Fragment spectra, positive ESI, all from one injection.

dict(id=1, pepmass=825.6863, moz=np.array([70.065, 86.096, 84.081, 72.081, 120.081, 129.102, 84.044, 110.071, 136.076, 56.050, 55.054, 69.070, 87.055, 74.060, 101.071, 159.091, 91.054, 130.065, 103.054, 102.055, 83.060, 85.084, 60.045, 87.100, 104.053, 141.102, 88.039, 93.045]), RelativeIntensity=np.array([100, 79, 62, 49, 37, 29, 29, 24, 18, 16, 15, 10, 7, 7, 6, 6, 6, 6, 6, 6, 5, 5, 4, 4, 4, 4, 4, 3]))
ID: Low-mass fragments fit 159.091 C10H11N2+, 136.076 C8H10NO+, 130.065 C9H8N+, 110.071 C5H8N3+, 103.054 C8H7+, 102.055 C4H8NO2+, 101.071 C4H9N2O+, 91.054 C7H7+, 87.055 C3H7N2O+, 86.096 C5H12N+, 84.081 C5H10N+, 84.044 C4H6NO+, 74.060 C3H8NO+, 72.081 C4H10N+, 70.065 C4H8N+, 69.070 C5H9+, 56.050 C3H6N+, 55.054 C4H7+. Often a marker: 136.076 (tyrosine immonium), 110.071 (histidine immonium), 86.096 (leucine or isoleucine immonium); isomers are possible. It comes off at 294 s.

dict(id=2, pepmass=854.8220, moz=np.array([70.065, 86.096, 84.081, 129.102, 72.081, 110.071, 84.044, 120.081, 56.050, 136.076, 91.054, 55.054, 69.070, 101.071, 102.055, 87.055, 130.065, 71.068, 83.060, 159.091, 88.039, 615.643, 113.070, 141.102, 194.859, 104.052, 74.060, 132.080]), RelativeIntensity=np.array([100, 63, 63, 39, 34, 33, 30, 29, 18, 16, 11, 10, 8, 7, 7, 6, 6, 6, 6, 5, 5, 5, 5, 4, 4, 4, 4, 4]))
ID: Low-mass fragments fit 159.091 C10H11N2+, 136.076 C8H10NO+, 130.065 C9H8N+, 110.071 C5H8N3+, 102.055 C4H8NO2+, 101.071 C4H9N2O+, 91.054 C7H7+, 87.055 C3H7N2O+, 86.096 C5H12N+, 84.081 C5H10N+, 84.044 C4H6NO+, 83.060 C4H7N2+, 72.081 C4H10N+, 70.065 C4H8N+, 69.070 C5H9+, 56.050 C3H6N+, 55.054 C4H7+. Often a marker: 136.076 (tyrosine immonium), 110.071 (histidine immonium), 86.096 (leucine or isoleucine immonium); isomers are possible. It comes off at 294 s.

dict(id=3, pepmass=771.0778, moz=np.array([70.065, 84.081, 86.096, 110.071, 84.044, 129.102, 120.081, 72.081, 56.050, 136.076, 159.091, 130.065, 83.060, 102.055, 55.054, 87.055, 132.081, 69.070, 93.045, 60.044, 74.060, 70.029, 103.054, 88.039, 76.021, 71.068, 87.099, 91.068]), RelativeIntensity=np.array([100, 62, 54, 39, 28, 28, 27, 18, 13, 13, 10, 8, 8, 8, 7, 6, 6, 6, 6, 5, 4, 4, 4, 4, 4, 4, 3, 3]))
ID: Low-mass fragments fit 159.091 C10H11N2+, 136.076 C8H10NO+, 132.081 C9H10N+, 130.065 C9H8N+, 110.071 C5H8N3+, 102.055 C4H8NO2+, 93.045 C5H5N2+, 87.055 C3H7N2O+, 86.096 C5H12N+, 84.081 C5H10N+, 84.044 C4H6NO+, 83.060 C4H7N2+, 72.081 C4H10N+, 70.065 C4H8N+, 69.070 C5H9+, 56.050 C3H6N+, 55.054 C4H7+. Often a marker: 110.071 (histidine immonium), 86.096 (leucine or isoleucine immonium), 84.081 (lysine or pipecolate immonium); isomers are possible. It comes off at 295 s.

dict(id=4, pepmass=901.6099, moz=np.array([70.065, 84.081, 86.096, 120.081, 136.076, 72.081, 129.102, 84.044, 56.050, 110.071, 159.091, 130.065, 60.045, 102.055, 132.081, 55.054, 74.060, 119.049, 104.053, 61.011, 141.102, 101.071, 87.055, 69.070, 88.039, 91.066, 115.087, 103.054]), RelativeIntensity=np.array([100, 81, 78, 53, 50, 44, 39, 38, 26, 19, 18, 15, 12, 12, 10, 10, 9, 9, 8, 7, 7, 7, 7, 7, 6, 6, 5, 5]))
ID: Low-mass fragments fit 159.091 C10H11N2+, 141.102 C7H13N2O+, 136.076 C8H10NO+, 132.081 C9H10N+, 130.065 C9H8N+, 115.087 C5H11N2O+, 110.071 C5H8N3+, 103.054 C8H7+, 102.055 C4H8NO2+, 101.071 C4H9N2O+, 88.039 C3H6NO2+, 87.055 C3H7N2O+, 86.096 C5H12N+, 84.081 C5H10N+, 84.044 C4H6NO+, 74.060 C3H8NO+, 72.081 C4H10N+, 70.065 C4H8N+, 69.070 C5H9+, 60.045 C2H6NO+, 56.050 C3H6N+, 55.054 C4H7+. Often a marker: 159.091 (tryptophan immonium), 136.076 (tyrosine immonium), 130.065 (indole methylene); isomers are possible. It comes off at 297 s.

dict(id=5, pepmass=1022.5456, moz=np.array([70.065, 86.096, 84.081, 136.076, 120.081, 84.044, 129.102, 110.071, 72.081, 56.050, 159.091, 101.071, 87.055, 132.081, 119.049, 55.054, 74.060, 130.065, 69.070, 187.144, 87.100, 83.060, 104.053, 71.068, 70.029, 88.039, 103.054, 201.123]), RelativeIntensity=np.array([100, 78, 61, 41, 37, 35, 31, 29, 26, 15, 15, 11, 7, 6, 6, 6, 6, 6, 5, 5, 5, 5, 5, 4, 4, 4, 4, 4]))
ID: Low-mass fragments fit 159.091 C10H11N2+, 136.076 C8H10NO+, 132.081 C9H10N+, 130.065 C9H8N+, 110.071 C5H8N3+, 101.071 C4H9N2O+, 87.055 C3H7N2O+, 86.096 C5H12N+, 84.081 C5H10N+, 84.044 C4H6NO+, 74.060 C3H8NO+, 72.081 C4H10N+, 70.065 C4H8N+, 69.070 C5H9+, 56.050 C3H6N+, 55.054 C4H7+. Often a marker: 136.076 (tyrosine immonium), 110.071 (histidine immonium), 86.096 (leucine or isoleucine immonium); isomers are possible. It comes off at 302 s.

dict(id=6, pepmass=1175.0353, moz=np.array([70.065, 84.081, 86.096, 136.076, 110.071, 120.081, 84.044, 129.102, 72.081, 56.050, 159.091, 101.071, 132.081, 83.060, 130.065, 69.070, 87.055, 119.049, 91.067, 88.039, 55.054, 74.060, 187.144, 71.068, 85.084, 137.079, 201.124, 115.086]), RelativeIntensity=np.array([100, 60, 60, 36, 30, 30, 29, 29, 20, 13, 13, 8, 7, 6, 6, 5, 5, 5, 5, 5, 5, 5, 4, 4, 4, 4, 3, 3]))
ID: Low-mass fragments fit 159.091 C10H11N2+, 136.076 C8H10NO+, 132.081 C9H10N+, 130.065 C9H8N+, 110.071 C5H8N3+, 101.071 C4H9N2O+, 86.096 C5H12N+, 84.081 C5H10N+, 84.044 C4H6NO+, 83.060 C4H7N2+, 72.081 C4H10N+, 70.065 C4H8N+, 56.050 C3H6N+. Often a marker: 136.076 (tyrosine immonium), 110.071 (histidine immonium), 86.096 (leucine or isoleucine immonium); isomers are possible. It comes off at 302 s.

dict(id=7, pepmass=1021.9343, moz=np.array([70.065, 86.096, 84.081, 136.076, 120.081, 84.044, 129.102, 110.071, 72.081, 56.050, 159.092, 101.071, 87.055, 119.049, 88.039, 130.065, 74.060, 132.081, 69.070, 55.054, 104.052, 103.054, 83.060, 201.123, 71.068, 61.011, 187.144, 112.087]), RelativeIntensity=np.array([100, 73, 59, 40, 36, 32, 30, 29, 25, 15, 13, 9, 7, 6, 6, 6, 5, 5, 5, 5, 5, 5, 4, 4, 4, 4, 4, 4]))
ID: Low-mass fragments fit 159.092 C10H11N2+, 136.076 C8H10NO+, 132.081 C9H10N+, 130.065 C9H8N+, 110.071 C5H8N3+, 101.071 C4H9N2O+, 88.039 C3H6NO2+, 87.055 C3H7N2O+, 86.096 C5H12N+, 84.081 C5H10N+, 84.044 C4H6NO+, 74.060 C3H8NO+, 72.081 C4H10N+, 70.065 C4H8N+, 69.070 C5H9+, 56.050 C3H6N+, 55.054 C4H7+. Often a marker: 136.076 (tyrosine immonium), 110.071 (histidine immonium), 86.096 (leucine or isoleucine immonium); isomers are possible. It comes off at 306 s.

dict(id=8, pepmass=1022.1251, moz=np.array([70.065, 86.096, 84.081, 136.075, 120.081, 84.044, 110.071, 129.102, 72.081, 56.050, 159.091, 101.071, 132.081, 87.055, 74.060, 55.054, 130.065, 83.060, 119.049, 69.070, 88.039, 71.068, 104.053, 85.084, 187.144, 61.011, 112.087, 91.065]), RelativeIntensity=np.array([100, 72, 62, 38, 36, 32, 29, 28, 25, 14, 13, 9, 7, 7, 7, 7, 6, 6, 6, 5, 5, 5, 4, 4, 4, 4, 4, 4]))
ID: Low-mass fragments fit 159.091 C10H11N2+, 136.075 C8H10NO+, 132.081 C9H10N+, 130.065 C9H8N+, 110.071 C5H8N3+, 101.071 C4H9N2O+, 87.055 C3H7N2O+, 86.096 C5H12N+, 84.081 C5H10N+, 84.044 C4H6NO+, 83.060 C4H7N2+, 74.060 C3H8NO+, 72.081 C4H10N+, 70.065 C4H8N+, 69.070 C5H9+, 56.050 C3H6N+, 55.054 C4H7+. Often a marker: 136.075 (tyrosine immonium), 110.071 (histidine immonium), 86.096 (leucine or isoleucine immonium); isomers are possible. It comes off at 306 s.

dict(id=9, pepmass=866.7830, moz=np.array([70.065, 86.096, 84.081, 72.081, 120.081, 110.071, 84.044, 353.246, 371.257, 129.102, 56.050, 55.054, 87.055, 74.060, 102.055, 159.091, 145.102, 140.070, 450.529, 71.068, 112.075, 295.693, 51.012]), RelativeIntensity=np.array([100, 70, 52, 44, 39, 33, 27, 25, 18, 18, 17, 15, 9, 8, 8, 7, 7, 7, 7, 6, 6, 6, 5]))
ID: Low-mass fragments fit 159.091 C10H11N2+, 145.102 C11H13+, 112.075 C6H10NO+, 102.055 C4H8NO2+, 87.055 C3H7N2O+, 86.096 C5H12N+, 84.081 C5H10N+, 84.044 C4H6NO+, 74.060 C3H8NO+, 72.081 C4H10N+, 70.065 C4H8N+, 56.050 C3H6N+, 55.054 C4H7+. Often a marker: 86.096 (leucine or isoleucine immonium), 84.081 (lysine or pipecolate immonium), 84.044 (glutamate or glutamine fragment); isomers are possible. It comes off at 309 s.

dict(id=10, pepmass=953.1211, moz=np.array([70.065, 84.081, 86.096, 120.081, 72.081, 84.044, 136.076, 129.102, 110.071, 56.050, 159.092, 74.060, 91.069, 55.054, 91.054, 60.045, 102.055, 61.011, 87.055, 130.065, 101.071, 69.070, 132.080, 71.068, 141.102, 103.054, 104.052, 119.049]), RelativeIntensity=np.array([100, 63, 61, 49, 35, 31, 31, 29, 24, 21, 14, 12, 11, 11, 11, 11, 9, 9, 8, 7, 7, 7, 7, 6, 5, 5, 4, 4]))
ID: Low-mass fragments fit 159.092 C10H11N2+, 136.076 C8H10NO+, 132.080 C9H10N+, 130.065 C9H8N+, 110.071 C5H8N3+, 102.055 C4H8NO2+, 101.071 C4H9N2O+, 91.054 C7H7+, 87.055 C3H7N2O+, 86.096 C5H12N+, 84.081 C5H10N+, 84.044 C4H6NO+, 74.060 C3H8NO+, 72.081 C4H10N+, 70.065 C4H8N+, 69.070 C5H9+, 60.045 C2H6NO+, 56.050 C3H6N+, 55.054 C4H7+. Often a marker: 136.076 (tyrosine immonium), 110.071 (histidine immonium), 86.096 (leucine or isoleucine immonium); isomers are possible. It comes off at 311 s.

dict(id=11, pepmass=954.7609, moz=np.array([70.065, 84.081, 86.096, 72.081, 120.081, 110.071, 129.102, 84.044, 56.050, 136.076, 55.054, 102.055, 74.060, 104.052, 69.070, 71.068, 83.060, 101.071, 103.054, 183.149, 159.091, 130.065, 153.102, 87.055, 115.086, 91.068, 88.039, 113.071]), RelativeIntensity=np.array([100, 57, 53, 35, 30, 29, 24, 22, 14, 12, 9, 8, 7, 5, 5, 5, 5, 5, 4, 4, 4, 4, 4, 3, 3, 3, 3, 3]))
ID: Low-mass fragments fit 136.076 C8H10NO+, 110.071 C5H8N3+, 102.055 C4H8NO2+, 86.096 C5H12N+, 84.081 C5H10N+, 84.044 C4H6NO+, 74.060 C3H8NO+, 72.081 C4H10N+, 70.065 C4H8N+, 56.050 C3H6N+, 55.054 C4H7+. Often a marker: 110.071 (histidine immonium), 86.096 (leucine or isoleucine immonium), 84.081 (lysine or pipecolate immonium); isomers are possible. It comes off at 312 s.

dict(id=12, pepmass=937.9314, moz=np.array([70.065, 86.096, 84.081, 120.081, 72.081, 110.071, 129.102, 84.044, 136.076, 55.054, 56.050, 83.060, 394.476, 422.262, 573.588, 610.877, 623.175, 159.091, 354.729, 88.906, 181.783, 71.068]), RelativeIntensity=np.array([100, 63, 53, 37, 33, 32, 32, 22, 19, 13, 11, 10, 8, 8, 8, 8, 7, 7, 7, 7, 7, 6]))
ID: Low-mass fragments fit 159.091 C10H11N2+, 136.076 C8H10NO+, 110.071 C5H8N3+, 86.096 C5H12N+, 84.081 C5H10N+, 84.044 C4H6NO+, 83.060 C4H7N2+, 72.081 C4H10N+, 70.065 C4H8N+, 56.050 C3H6N+, 55.054 C4H7+. Often a marker: 136.076 (tyrosine immonium), 110.071 (histidine immonium), 86.096 (leucine or isoleucine immonium); isomers are possible. It comes off at 314 s.

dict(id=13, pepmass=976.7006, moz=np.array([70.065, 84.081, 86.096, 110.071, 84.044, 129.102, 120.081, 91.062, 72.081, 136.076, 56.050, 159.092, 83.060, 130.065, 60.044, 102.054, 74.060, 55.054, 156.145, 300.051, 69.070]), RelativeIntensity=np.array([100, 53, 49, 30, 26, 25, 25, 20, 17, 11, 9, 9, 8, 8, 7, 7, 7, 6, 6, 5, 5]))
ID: Low-mass fragments fit 159.092 C10H11N2+, 136.076 C8H10NO+, 130.065 C9H8N+, 110.071 C5H8N3+, 102.054 C4H8NO2+, 86.096 C5H12N+, 84.081 C5H10N+, 84.044 C4H6NO+, 83.060 C4H7N2+, 74.060 C3H8NO+, 72.081 C4H10N+, 70.065 C4H8N+, 60.044 C2H6NO+, 56.050 C3H6N+, 55.054 C4H7+. Often a marker: 110.071 (histidine immonium), 86.096 (leucine or isoleucine immonium), 84.081 (lysine or pipecolate immonium); isomers are possible. It comes off at 316 s.

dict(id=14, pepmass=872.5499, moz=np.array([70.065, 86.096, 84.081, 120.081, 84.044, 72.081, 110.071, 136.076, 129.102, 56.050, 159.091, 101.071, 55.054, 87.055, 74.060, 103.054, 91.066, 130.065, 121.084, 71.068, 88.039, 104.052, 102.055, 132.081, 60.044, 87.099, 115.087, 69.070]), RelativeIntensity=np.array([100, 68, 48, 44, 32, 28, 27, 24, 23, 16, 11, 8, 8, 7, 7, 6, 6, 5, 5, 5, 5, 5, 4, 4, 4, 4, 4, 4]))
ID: Low-mass fragments fit 159.091 C10H11N2+, 136.076 C8H10NO+, 130.065 C9H8N+, 110.071 C5H8N3+, 103.054 C8H7+, 101.071 C4H9N2O+, 87.055 C3H7N2O+, 86.096 C5H12N+, 84.081 C5H10N+, 84.044 C4H6NO+, 74.060 C3H8NO+, 72.081 C4H10N+, 70.065 C4H8N+, 56.050 C3H6N+, 55.054 C4H7+. Often a marker: 136.076 (tyrosine immonium), 110.071 (histidine immonium), 86.096 (leucine or isoleucine immonium); isomers are possible. It comes off at 316 s.

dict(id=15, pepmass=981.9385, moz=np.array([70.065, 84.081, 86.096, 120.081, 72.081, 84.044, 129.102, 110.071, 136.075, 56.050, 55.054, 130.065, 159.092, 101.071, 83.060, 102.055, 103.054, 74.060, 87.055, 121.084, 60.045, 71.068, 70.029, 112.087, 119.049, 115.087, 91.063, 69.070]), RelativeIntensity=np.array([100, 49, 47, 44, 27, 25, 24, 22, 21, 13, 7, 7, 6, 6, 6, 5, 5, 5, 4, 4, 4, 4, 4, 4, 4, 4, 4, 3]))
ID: Low-mass fragments fit 159.092 C10H11N2+, 136.075 C8H10NO+, 130.065 C9H8N+, 110.071 C5H8N3+, 103.054 C8H7+, 102.055 C4H8NO2+, 101.071 C4H9N2O+, 86.096 C5H12N+, 84.081 C5H10N+, 84.044 C4H6NO+, 83.060 C4H7N2+, 72.081 C4H10N+, 70.065 C4H8N+, 56.050 C3H6N+, 55.054 C4H7+. Often a marker: 136.075 (tyrosine immonium), 110.071 (histidine immonium), 86.096 (leucine or isoleucine immonium); isomers are possible. It comes off at 317 s.

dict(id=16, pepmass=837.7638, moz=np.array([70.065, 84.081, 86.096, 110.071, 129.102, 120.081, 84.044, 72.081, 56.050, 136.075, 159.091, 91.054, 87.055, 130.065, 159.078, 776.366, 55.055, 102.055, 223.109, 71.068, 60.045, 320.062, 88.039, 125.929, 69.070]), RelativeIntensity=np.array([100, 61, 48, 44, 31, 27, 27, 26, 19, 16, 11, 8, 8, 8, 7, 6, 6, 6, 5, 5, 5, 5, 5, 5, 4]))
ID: Low-mass fragments fit 159.091 C10H11N2+, 136.075 C8H10NO+, 130.065 C9H8N+, 110.071 C5H8N3+, 102.055 C4H8NO2+, 91.054 C7H7+, 87.055 C3H7N2O+, 86.096 C5H12N+, 84.081 C5H10N+, 84.044 C4H6NO+, 72.081 C4H10N+, 70.065 C4H8N+, 60.045 C2H6NO+, 56.050 C3H6N+, 55.055 C4H7+. Often a marker: 136.075 (tyrosine immonium), 110.071 (histidine immonium), 86.096 (leucine or isoleucine immonium); isomers are possible. It comes off at 319 s.

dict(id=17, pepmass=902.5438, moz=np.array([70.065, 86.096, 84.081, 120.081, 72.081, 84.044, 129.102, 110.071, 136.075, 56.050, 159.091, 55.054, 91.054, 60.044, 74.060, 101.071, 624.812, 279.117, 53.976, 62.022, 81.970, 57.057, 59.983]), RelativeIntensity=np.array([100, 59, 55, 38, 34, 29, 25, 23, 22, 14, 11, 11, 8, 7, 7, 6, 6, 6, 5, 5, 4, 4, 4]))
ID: Low-mass fragments fit 159.091 C10H11N2+, 136.075 C8H10NO+, 110.071 C5H8N3+, 101.071 C4H9N2O+, 91.054 C7H7+, 86.096 C5H12N+, 84.081 C5H10N+, 84.044 C4H6NO+, 74.060 C3H8NO+, 72.081 C4H10N+, 70.065 C4H8N+, 60.044 C2H6NO+, 56.050 C3H6N+, 55.054 C4H7+. Often a marker: 136.075 (tyrosine immonium), 110.071 (histidine immonium), 86.096 (leucine or isoleucine immonium); isomers are possible. It comes off at 319 s.

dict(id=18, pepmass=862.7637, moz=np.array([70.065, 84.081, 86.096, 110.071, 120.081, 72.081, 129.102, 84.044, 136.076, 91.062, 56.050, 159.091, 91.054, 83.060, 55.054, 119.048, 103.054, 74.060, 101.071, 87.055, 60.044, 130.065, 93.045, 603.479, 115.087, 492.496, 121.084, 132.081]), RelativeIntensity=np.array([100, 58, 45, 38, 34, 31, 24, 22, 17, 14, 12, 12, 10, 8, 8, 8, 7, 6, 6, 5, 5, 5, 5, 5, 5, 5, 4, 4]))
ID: Low-mass fragments fit 159.091 C10H11N2+, 136.076 C8H10NO+, 130.065 C9H8N+, 110.071 C5H8N3+, 103.054 C8H7+, 101.071 C4H9N2O+, 93.045 C5H5N2+, 91.054 C7H7+, 87.055 C3H7N2O+, 86.096 C5H12N+, 84.081 C5H10N+, 84.044 C4H6NO+, 83.060 C4H7N2+, 74.060 C3H8NO+, 72.081 C4H10N+, 70.065 C4H8N+, 60.044 C2H6NO+, 56.050 C3H6N+, 55.054 C4H7+. Often a marker: 136.076 (tyrosine immonium), 110.071 (histidine immonium), 86.096 (leucine or isoleucine immonium); isomers are possible. It comes off at 320 s.

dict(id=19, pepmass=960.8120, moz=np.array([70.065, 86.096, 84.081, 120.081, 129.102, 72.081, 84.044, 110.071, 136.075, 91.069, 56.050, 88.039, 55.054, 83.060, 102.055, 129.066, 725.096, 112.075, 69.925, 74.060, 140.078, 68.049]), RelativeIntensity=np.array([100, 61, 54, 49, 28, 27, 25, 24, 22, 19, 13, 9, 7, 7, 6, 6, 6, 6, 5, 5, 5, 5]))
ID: Low-mass fragments fit 136.075 C8H10NO+, 129.066 C5H9N2O2+, 110.071 C5H8N3+, 102.055 C4H8NO2+, 88.039 C3H6NO2+, 86.096 C5H12N+, 84.081 C5H10N+, 84.044 C4H6NO+, 83.060 C4H7N2+, 74.060 C3H8NO+, 72.081 C4H10N+, 70.065 C4H8N+, 56.050 C3H6N+, 55.054 C4H7+. Often a marker: 136.075 (tyrosine immonium), 110.071 (histidine immonium), 86.096 (leucine or isoleucine immonium); isomers are possible. It comes off at 320 s.

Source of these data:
Source: Mus musculus
Mass spectrometer: Q Exactive
Preparation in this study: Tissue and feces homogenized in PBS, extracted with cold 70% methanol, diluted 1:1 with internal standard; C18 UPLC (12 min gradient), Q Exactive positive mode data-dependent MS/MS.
Run details: extract: 70% methanol; genotype: Baat knockout; material: liver
Dataset: BAAT knockout mouse metabolome
Keywords: Mouse, bile acid, BAAT
